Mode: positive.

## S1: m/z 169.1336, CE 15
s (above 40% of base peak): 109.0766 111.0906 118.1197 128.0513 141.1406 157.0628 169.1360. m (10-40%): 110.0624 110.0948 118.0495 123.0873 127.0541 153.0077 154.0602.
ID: Losses from the precursor: CO to 141.1406. By mass alone: 109.0766 C6H9N2+. Retention 7.4 min.

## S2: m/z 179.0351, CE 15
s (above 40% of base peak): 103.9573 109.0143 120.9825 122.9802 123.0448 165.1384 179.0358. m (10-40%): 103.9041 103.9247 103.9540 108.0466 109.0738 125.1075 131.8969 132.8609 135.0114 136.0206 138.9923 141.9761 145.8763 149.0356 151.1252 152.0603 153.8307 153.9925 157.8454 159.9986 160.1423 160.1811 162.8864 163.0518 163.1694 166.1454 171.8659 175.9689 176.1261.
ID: By mass alone: 123.0448 C7H7O2+. Retention 7.5 min.

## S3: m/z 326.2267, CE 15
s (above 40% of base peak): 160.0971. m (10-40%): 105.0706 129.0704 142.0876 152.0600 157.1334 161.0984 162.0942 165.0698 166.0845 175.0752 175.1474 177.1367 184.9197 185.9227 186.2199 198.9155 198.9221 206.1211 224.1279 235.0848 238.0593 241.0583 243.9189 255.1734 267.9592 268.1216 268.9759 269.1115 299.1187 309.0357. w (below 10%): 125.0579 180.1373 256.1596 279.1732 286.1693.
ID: By mass alone: 105.0706 C8H9+. The spectrum may be mixed. Retention 9.9 min.

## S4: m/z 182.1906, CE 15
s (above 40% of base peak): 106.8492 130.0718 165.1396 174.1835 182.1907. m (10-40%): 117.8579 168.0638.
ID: Ion formula probably C12H24N+. A better scan would help confirm this. Much of the strong signal is not assigned to this ion. The spectrum may be mixed. Retention 7.8 min.

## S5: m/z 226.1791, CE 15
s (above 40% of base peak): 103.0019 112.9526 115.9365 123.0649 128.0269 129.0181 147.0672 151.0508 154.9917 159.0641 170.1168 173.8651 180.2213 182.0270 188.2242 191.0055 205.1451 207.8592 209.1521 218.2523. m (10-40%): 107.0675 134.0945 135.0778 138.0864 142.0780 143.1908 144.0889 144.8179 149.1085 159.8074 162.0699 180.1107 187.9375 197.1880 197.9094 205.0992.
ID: Ion formula probably C13H24NO2+. Much of the strong signal is not assigned to this ion. Retention 10.4 min.

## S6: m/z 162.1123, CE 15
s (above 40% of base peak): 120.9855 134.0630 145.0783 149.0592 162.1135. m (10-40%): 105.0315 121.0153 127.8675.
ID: Ion formula probably C7H16NO3+. A better scan would help confirm this. Much of the strong signal is not assigned to this ion. Retention 9.6 min.

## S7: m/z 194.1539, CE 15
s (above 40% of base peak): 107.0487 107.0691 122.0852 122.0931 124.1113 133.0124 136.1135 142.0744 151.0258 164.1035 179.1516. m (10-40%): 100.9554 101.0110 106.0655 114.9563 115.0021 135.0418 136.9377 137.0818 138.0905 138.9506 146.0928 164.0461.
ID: By mass alone: 136.1135 C9H14N+, 106.0655 C7H8N+. The spectrum may be mixed. Retention 8.0 min.

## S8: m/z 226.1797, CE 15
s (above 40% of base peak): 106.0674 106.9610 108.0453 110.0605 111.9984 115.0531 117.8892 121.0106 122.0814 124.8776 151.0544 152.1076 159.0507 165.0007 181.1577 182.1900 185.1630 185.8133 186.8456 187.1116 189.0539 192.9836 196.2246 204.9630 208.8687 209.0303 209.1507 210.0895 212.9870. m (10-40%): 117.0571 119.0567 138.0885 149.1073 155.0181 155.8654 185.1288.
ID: Ion formula probably C13H24NO2+. Much of the strong signal is not assigned to this ion. The spectrum may be mixed. Retention 9.5 min.

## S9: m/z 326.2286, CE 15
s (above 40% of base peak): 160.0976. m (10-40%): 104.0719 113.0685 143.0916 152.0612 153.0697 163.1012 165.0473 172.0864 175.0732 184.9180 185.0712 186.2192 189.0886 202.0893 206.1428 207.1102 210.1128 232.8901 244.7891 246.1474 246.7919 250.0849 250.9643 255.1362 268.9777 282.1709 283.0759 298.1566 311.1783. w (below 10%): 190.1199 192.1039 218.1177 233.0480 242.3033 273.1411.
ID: By mass alone: 160.0976 C7H14NO3+, 104.0719 C4H10NO2+. The spectrum may be mixed. Retention 9.1 min.

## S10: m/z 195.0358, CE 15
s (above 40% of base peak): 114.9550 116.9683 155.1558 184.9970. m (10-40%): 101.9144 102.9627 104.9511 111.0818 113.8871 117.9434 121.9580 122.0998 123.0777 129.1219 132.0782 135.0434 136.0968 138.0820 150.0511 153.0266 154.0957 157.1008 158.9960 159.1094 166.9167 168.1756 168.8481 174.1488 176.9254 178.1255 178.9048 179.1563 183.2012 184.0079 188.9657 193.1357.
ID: Losses from the precursor: C2H2O to 153.0266. Retention 7.7 min.

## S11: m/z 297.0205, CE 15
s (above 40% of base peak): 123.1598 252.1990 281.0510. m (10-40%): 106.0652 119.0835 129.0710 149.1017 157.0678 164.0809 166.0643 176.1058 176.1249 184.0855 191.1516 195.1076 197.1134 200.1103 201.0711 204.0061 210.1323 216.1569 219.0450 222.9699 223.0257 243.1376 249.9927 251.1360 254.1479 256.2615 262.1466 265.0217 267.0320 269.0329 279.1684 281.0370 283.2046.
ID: No confident match or formula. The spectrum may be mixed. Retention 9.1 min.

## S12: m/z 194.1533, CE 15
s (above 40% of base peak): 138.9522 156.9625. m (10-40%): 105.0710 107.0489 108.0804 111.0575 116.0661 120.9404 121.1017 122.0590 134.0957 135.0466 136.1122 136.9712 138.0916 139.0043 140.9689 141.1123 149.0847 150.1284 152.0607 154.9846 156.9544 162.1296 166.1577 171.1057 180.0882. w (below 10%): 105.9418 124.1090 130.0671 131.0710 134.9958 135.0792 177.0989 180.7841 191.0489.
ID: Ion formula probably C12H20NO+. Much of the strong signal is not assigned to this ion. The spectrum may be mixed. Retention 10.0 min.

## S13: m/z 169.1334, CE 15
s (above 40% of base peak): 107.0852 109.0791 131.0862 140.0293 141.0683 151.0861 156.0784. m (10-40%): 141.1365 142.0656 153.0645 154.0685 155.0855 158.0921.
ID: Ion formula probably C9H17N2O+. A better scan would help confirm this. Much of the strong signal is not assigned to this ion. The spectrum may be mixed. Retention 8.9 min.

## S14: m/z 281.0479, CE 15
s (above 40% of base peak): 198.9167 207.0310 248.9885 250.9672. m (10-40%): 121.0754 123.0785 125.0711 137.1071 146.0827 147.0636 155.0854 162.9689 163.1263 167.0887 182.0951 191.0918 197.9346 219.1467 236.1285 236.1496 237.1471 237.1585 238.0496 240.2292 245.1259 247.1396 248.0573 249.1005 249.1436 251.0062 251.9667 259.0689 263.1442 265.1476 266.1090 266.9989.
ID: By mass alone: 155.0854 C12H11+. Retention 9.0 min.

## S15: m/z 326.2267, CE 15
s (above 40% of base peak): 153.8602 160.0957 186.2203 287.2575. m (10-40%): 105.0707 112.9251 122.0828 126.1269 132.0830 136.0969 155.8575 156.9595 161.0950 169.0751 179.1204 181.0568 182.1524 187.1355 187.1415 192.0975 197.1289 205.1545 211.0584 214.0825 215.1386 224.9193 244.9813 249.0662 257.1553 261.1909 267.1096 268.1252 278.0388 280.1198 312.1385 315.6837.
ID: By mass alone: 136.0969 C5H14NO3+, 126.1269 C8H16N+, 105.0707 C8H9+. The spectrum may be mixed. Retention 8.3 min.

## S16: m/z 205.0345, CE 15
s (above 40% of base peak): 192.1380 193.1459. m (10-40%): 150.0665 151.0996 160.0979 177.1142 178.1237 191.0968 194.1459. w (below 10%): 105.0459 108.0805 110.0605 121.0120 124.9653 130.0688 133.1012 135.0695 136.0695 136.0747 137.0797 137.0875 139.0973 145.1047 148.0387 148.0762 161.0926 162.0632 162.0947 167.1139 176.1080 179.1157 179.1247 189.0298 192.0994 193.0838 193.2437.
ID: Unassigned. The spectrum may be mixed. Retention 9.6 min.

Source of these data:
Mass spectrometer: Waters SYNAPT G2-S
